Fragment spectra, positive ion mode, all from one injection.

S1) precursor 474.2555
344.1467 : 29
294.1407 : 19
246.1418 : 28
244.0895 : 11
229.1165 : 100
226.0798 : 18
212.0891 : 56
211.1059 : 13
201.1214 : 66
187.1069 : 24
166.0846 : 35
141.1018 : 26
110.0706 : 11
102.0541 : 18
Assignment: Best ion formula, uncertain: C20H36N5O8+. This scan alone may not settle the call. Confidence 0.76. tR 176 s.
Peak assignments: 294.1407: C14H20N3O4+; 246.1418: C10H20N3O4+; 244.0895: C9H14N3O5+; 229.1165: C10H17N2O4+; 226.0798: C9H12N3O4+; 212.0891: C10H14NO4+; 211.1059: C10H15N2O3+; 201.1214: C9H17N2O3+; 187.1069: C8H15N2O3+; 166.0846: C9H12NO2+; 141.1018: C7H13N2O+; 110.0706: C5H8N3+; 102.0541: C4H8NO2+

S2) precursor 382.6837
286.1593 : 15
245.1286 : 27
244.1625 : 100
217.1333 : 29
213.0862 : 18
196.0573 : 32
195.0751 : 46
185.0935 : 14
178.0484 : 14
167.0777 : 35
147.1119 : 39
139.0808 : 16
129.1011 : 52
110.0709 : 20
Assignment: Not annotated. tR 176 s.

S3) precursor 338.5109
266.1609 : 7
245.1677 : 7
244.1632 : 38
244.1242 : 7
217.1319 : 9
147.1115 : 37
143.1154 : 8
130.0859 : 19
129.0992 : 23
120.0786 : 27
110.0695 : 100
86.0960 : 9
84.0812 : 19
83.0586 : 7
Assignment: Low-mass fragments fit 130.0859 C6H12NO2+, 86.0960 C5H12N+, 84.0812 C5H10N+. Often a marker: 84.0812 (lysine or pipecolate immonium); isomers are possible. tR 177 s.

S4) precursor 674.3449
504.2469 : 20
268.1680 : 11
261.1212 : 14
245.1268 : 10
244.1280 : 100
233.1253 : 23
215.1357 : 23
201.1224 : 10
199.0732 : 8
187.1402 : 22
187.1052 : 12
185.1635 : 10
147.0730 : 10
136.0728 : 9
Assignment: Ion C32H48N7O9+, likely [M+H]+ of C32H47N7O9; structure open. Confidence 0.74. tR 180 s.
Structure candidates for C32H47N7O9 [M+H]+, most likely first: CC(N)C(=O)NC(C(=O)N1CCCC1C(=O)NC(Cc1ccc(O)cc1)C(=O)N1CCCC1C(=O)NC(CCC(N)=O)C(=O)O)C(C)C 0.14; none of these 0.86
Peak assignments: 504.2469: C29H34N3O5+; 268.1680: C18H22NO+; 261.1212: C14H17N2O3+; 245.1268: C14H17N2O2+; 233.1253: C13H17N2O2+; 201.1224: C9H17N2O3+; 199.0732: C13H11O2+; 187.1052: C8H15N2O3+; 185.1635: C10H21N2O+

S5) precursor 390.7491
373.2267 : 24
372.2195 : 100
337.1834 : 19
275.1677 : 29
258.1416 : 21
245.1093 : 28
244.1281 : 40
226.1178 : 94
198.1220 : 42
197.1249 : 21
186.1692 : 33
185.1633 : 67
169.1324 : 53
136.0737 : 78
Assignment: Not annotated. tR 180 s.

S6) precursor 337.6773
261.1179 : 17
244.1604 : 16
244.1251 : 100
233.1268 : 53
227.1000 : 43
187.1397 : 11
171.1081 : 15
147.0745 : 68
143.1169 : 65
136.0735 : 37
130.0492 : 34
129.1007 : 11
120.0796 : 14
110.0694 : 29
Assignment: Low-mass fragments fit 130.0492 C5H8NO3+, 120.0796 C8H10N+. tR 184 s.

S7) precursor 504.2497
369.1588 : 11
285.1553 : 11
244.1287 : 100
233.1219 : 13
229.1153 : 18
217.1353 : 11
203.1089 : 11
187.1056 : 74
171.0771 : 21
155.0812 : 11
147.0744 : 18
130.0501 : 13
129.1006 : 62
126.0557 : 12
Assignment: Low-mass fragments fit 147.0744 C5H11N2O3+. tR 184 s.

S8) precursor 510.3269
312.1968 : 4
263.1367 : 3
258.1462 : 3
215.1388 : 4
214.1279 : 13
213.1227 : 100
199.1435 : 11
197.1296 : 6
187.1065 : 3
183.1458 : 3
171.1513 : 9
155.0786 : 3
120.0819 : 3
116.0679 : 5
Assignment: Likely CC(C)C(N)C(=O)NC(C(=O)NC(C(=O)N1CCCC1C(=O)N1CCCC1C(=O)O)C(C)C)C(C)C or a close isomer (C25H43N5O6, [M+H]+). Likely class: Polypeptides. Confidence 0.74. tR 184 s.
Structure candidates for C25H43N5O6 [M+H]+, most likely first: CC(C)C(N)C(=O)NC(C(=O)NC(C(=O)N1CCCC1C(=O)N1CCCC1C(=O)O)C(C)C)C(C)C 0.74; none of these 0.26
Peak assignments: 215.1388: C10H19N2O3+; 213.1227: C10H17N2O3+; 199.1435: C10H19N2O2+; 197.1296: C15H17+

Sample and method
Species: Mus musculus
Acquired on: maXis
Preparation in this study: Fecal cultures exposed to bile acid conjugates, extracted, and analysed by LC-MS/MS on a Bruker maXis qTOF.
Material: fecal culture
Treatment: Gly-conjugated bile acid
Method: LC-MS maXis
Dose: 50 uM
Data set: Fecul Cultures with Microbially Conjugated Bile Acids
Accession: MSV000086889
